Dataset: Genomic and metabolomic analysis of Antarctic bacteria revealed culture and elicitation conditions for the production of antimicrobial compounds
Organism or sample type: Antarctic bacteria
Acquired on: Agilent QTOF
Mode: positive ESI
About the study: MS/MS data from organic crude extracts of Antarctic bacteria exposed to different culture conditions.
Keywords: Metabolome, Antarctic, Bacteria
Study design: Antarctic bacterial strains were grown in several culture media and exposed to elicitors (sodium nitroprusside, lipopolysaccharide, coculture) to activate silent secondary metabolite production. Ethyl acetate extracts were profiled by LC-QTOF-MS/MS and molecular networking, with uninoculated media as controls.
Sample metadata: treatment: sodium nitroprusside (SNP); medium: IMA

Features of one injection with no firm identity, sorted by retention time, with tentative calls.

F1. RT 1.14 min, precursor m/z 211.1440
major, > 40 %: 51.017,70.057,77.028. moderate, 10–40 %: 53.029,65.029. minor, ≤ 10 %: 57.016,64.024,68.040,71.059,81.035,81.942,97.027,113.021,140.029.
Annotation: Best ion formula, uncertain: C11H19N2O2+. This scan alone may not settle the call. Some main peaks are unassigned, so the spectrum may be mixed.

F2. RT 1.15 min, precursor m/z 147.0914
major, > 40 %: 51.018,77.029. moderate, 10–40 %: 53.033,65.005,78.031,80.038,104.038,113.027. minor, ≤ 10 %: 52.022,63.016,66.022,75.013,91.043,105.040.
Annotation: Best ion formula, uncertain: C9H11N2+. Some main peaks are unassigned, so the spectrum may be mixed.

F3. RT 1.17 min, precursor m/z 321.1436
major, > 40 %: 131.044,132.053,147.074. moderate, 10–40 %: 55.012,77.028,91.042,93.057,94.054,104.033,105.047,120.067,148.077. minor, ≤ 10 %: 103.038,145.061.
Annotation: Ion C16H21N2O5+, likely [M+H]+ of C16H20N2O5; structure open. This scan alone may not settle the call.
Fragment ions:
- 103.038 C4H7O3+
- 104.033 C3H6NO3+
- 120.067 C4H10NO3+
- 131.044 C4H7N2O3+ loss of C12H14O2
- 145.061 C5H9N2O3+ loss of C11H12O2

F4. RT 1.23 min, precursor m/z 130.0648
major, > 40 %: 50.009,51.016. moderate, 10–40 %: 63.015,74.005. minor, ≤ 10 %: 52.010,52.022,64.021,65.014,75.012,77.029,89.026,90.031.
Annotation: Best ion formula, uncertain: C9H8N+. Some main peaks are unassigned, so the spectrum may be mixed.

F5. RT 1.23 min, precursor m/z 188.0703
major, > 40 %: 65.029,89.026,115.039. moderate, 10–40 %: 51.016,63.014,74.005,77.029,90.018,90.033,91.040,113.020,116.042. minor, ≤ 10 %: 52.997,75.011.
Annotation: The ion is C11H10NO2+. This scan alone may not settle the call. Some main peaks are unassigned, so the spectrum may be mixed.

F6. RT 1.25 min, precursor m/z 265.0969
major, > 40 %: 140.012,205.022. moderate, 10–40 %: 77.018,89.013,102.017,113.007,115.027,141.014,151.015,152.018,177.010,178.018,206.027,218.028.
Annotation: The ion is C16H13N2O2+. This scan alone may not settle the call. Some main peaks are unassigned, so the spectrum may be mixed.

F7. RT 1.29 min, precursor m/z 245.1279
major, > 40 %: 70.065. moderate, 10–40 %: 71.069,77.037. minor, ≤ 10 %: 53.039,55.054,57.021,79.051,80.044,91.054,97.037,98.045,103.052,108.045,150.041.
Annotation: Tentatively cyclo(L-Phe-D-Pro), O=C1NC(Cc2ccccc2)C(=O)N2CCCC12 or a related isomer (C14H16N2O2, [M+H]+).
Fragment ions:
- 53.039 C4H5+ loss of C10H12N2O2
- 55.054 C4H7+ loss of C10H10N2O2
- 70.065 C4H8N+ loss of C10H9NO2
- 77.037 C6H5+ loss of C8H12N2O2
- 91.054 C7H7+ loss of C7H10N2O2
- 103.052 C8H7+ loss of C6H10N2O2
Ranked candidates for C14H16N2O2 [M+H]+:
- cyclo(L-Phe-D-Pro), O=C1NC(Cc2ccccc2)C(=O)N2CCCC12 (0.69)
- none of these (0.31)

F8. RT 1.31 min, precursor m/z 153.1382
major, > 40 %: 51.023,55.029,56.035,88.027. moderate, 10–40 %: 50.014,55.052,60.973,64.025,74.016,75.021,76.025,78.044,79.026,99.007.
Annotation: Best ion formula, uncertain: C9H17N2+. Some main peaks are unassigned, so the spectrum may be mixed.

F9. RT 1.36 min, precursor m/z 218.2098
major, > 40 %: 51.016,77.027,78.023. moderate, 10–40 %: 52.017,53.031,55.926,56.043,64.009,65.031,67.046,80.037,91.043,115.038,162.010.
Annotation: Best ion formula, uncertain: C12H28NO2+. This scan alone may not settle the call. Some main peaks are unassigned, so the spectrum may be mixed.

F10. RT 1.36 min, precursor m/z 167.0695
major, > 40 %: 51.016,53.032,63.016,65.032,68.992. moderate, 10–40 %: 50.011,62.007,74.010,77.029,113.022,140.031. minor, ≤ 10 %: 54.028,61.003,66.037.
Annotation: Best ion formula, uncertain: C9H11O3+. This scan alone may not settle the call. Some main peaks are unassigned, so the spectrum may be mixed.

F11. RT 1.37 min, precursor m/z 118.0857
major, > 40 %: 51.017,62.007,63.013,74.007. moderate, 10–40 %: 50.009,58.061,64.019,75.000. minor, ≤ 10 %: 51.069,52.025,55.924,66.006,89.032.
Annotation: The ion is C5H12NO2+. This scan alone may not settle the call. Some main peaks are unassigned, so the spectrum may be mixed.

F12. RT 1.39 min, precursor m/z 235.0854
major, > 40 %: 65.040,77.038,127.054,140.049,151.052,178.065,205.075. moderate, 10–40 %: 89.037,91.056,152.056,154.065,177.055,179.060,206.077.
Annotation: Ion C15H11N2O+, likely [M+H]+ of C15H10N2O; structure open. This scan alone may not settle the call.
Fragment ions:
- 77.038 C6H5+ loss of C9H6N2O
- 89.037 C7H5+ loss of C8H6N2O
- 127.054 C10H7+ loss of C5H4N2O
- 140.049 C10H6N+ loss of C5H5NO
- 151.052 C12H7+ loss of C3H4N2O
- 154.065 C11H8N+ loss of C4H3NO
- 178.065 C13H8N+ loss of C2H3NO
- 179.060 C12H7N2+ loss of C3H4O
- 205.075 C14H9N2+ loss of CH2O

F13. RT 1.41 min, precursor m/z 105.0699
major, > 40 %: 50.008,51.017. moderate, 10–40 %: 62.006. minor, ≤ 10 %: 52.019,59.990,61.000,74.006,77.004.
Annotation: The ion is C8H9+. Some main peaks are unassigned, so the spectrum may be mixed.

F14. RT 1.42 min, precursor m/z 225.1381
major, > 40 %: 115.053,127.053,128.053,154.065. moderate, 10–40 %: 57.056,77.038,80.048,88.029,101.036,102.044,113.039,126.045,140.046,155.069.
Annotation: Ion C15H17N2+, likely [M+H]+ of C15H16N2; structure open.
Fragment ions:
- 77.038 C6H5+ loss of C9H12N2
- 80.048 C5H6N+ loss of C10H11N
- 113.039 C9H5+ loss of C6H12N2
- 115.053 C9H7+ loss of C6H10N2
- 127.053 C10H7+ loss of C5H10N2
- 154.065 C11H8N+ loss of C4H9N
Ranked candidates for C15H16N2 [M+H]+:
- 1-butyl-9H-pyrido[3,4-b]indole, CCCCc1nccc2c1[nH]c1ccccc12 (0.23)
- 1-(2-methylpropyl)-9H-pyrido[3,4-b]indole, CC(C)Cc1nccc2c1[nH]c1ccccc12 (0.17)
- none of these (0.60)

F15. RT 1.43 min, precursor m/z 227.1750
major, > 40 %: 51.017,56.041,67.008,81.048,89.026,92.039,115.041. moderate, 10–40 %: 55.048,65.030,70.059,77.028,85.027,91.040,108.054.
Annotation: Best ion formula, uncertain: C12H23N2O2+. This scan alone may not settle the call. Some main peaks are unassigned, so the spectrum may be mixed.

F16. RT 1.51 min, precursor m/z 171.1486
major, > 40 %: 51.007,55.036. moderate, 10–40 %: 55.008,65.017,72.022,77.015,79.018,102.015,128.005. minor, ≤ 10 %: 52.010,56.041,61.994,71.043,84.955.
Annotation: The ion is C9H19N2O+. This scan alone may not settle the call. Some main peaks are unassigned, so the spectrum may be mixed.

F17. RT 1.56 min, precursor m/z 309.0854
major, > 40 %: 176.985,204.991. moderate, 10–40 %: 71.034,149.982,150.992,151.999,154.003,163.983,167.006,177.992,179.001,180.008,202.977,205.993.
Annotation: The ion is C17H13N2O4+. This scan alone may not settle the call.

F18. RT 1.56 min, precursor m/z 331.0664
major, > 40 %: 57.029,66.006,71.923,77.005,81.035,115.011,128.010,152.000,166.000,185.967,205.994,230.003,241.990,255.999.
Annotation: Best ion formula, uncertain: C17H12N2NaO4+. Another ion of the same compound would help confirm this. Some main peaks are unassigned, so the spectrum may be mixed.

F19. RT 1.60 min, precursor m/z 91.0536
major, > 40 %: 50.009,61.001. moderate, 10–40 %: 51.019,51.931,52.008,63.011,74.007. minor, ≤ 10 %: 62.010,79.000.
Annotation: The ion is C7H7+. This scan alone may not settle the call. Some main peaks are unassigned, so the spectrum may be mixed.

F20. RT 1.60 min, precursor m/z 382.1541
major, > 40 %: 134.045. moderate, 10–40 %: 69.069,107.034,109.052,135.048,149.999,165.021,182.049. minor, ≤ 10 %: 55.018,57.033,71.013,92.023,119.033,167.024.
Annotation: [M+H]+ of C16H23N5O4S; best candidate, uncertain: CSc1nc(NCC=C(C)C)c2ncn(C3OC(CO)C(O)C3O)c2n1. Class: Purine nucleosides.
Fragment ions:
- 55.018 C3H3O+
- 57.033 C3H5O+
- 69.069 C5H9+
- 71.013 C3H3O2+
- 92.023 C4H2N3+
- 119.033 C4H7O4+
Ranked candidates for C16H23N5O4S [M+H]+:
- CSc1nc(NCC=C(C)C)c2ncn(C3OC(CO)C(O)C3O)c2n1 (0.63)
- none of these (0.37)

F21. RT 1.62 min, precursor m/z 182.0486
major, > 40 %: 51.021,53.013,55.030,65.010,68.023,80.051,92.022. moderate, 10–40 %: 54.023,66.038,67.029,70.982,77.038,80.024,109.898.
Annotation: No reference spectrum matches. No confident formula. Low-mass fragments fit 68.023 C2H2N3+, 67.029 C3H3N2+, 55.030 C2H3N2+, 53.013 C2HN2+.

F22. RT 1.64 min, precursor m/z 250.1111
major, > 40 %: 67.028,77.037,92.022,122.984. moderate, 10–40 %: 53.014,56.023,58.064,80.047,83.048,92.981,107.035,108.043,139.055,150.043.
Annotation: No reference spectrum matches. No confident formula. Low-mass fragments fit 67.028 C3H3N2+, 58.064 C3H8N+, 53.014 C2HN2+.

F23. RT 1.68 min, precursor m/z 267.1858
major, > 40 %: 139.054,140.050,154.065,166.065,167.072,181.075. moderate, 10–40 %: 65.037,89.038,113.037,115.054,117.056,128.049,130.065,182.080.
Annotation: Likely calcium adduct ion: CaC14H29NO+.

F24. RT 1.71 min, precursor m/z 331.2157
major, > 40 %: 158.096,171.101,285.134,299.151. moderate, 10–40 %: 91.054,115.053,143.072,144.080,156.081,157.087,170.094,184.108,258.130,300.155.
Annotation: [M]+ of C23H27N2; best candidate, uncertain: CN1C(=CC2=[N+](C)c3ccccc3C2(C)C)C(C)(C)c2ccccc21. Some main peaks are unassigned, so the spectrum may be mixed.

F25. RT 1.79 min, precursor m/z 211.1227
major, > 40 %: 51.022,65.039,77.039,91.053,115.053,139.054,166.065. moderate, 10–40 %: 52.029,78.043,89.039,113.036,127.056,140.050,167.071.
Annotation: Ion C14H15N2+, likely [M+H]+ of C14H14N2; structure open.
Fragment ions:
- 51.022 C4H3+ loss of C10H12N2
- 65.039 C5H5+ loss of C9H10N2
- 77.039 C6H5+ loss of C8H10N2
- 89.039 C7H5+ loss of C7H10N2
- 91.053 C7H7+ loss of C7H8N2
- 115.053 C9H7+ loss of C5H8N2
- 139.054 C11H7+ loss of C3H8N2
- 140.050 C10H6N+ loss of C4H9N
- 166.065 C12H8N+ loss of C2H7N
Ranked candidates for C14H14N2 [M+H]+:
- N,N-diphenylaziridin-1-amine, c1ccc(N(c2ccccc2)N2CC2)cc1 (0.07)
- 2-ethenyl-1,1-diphenylhydrazine, C=CNN(c1ccccc1)c1ccccc1 (0.05)
- none of these (0.88)

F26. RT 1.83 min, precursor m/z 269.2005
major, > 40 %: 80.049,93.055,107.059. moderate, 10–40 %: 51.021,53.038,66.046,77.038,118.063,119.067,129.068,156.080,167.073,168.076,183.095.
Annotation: [M+H]+ of C18H24N2, probably 6PPD, CC(C)CC(C)Nc1ccc(Nc2ccccc2)cc1. Class: Organonitrogen compounds.
Fragment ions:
- 51.021 C4H3+
- 53.038 C4H5+
- 77.038 C6H5+ phenyl
- 80.049 C5H6N+ loss of C13H19N
- 107.059 C6H7N2+ loss of C12H18
- 129.068 C10H9+ loss of C8H16N2
- 156.080 C11H10N+ loss of C7H15N
Ranked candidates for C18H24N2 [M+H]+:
- 6PPD, CC(C)CC(C)Nc1ccc(Nc2ccccc2)cc1 (0.85)
- 4-N-hexan-2-yl-1-N-phenylbenzene-1,4-diamine, CCCCC(C)Nc1ccc(Nc2ccccc2)cc1 (0.04)
- none of these (0.11)

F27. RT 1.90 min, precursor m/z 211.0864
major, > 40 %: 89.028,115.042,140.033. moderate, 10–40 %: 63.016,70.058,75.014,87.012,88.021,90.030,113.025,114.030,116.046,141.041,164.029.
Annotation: Best ion formula, uncertain: C13H11N2O+. This scan alone may not settle the call. Some main peaks are unassigned, so the spectrum may be mixed.

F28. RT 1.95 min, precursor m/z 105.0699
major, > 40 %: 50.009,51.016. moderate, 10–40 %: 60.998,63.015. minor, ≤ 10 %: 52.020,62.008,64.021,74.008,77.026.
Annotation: The ion is C8H9+. Some main peaks are unassigned, so the spectrum may be mixed.

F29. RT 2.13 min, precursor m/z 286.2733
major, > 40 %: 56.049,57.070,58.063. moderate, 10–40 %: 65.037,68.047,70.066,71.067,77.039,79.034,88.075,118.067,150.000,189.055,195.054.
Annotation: Ion C17H36NO2+, likely [M+H]+ of C17H35NO2; structure open. Some main peaks are unassigned, so the spectrum may be mixed.
